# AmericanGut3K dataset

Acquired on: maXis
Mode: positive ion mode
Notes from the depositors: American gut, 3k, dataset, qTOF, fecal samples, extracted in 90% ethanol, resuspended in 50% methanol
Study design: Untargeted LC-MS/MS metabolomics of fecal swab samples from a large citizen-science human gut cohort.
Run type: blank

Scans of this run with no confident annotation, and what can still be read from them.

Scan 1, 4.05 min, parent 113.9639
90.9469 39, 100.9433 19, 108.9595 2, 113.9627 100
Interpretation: Reads as inorganic or metal-containing ion.

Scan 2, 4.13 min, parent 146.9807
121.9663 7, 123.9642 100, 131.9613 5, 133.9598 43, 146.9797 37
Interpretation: Reads as inorganic or metal-containing ion.

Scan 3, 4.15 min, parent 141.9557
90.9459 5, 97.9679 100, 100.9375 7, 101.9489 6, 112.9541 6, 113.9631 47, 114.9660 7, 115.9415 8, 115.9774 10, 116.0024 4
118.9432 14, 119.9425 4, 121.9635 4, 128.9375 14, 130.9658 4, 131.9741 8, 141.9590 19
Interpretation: Reads as inorganic or metal-containing ion.

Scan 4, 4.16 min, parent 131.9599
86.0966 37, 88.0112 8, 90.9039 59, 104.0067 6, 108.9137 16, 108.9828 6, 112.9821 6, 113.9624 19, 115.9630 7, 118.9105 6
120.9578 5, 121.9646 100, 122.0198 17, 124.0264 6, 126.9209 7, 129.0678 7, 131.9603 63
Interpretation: Reads as inorganic or metal-containing ion.

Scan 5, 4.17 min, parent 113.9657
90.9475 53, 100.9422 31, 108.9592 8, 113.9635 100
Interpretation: Reads as iron adduct ion (FeC2H4NO+).

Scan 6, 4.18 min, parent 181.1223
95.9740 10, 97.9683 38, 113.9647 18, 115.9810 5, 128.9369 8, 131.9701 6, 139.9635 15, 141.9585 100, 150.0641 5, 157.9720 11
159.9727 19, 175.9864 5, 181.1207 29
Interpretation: Best ion formula, uncertain: C11H17O2+. A better scan would help confirm this. Much of the strong signal is not assigned to this ion.

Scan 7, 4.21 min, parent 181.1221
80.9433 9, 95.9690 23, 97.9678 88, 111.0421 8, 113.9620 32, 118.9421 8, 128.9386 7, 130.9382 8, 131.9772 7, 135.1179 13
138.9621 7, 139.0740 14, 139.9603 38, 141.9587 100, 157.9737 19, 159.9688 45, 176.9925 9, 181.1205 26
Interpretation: Ion C11H17O2+, likely [M+H]+ of C11H16O2; structure open. Much of the strong signal is not assigned to this ion.

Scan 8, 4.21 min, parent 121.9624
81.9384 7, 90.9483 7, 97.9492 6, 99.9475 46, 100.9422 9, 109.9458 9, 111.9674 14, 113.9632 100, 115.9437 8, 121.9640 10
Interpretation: Reads as inorganic or metal-containing ion.

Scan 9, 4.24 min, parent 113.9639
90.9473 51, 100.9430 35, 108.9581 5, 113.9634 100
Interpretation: Reads as inorganic or metal-containing ion.

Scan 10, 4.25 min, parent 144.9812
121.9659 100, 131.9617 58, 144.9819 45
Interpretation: Reads as inorganic or metal-containing ion.

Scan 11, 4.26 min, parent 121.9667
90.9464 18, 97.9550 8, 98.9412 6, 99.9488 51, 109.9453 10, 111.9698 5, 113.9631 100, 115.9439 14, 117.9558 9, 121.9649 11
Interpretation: Reads as inorganic or metal-containing ion.

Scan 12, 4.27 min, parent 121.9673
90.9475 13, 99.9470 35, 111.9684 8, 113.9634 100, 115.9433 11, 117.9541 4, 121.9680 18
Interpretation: Reads as inorganic or metal-containing ion.

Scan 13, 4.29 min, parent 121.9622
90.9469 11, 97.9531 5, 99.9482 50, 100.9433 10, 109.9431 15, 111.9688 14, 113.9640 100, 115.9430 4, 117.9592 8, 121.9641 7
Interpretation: Reads as inorganic or metal-containing ion.

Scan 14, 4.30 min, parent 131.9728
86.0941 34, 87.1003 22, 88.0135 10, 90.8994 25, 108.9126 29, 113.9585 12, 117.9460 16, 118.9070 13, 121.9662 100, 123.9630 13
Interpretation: Reads as inorganic or metal-containing ion.

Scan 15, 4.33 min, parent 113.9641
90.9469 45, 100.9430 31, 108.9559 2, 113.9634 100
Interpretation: Reads as inorganic or metal-containing ion.
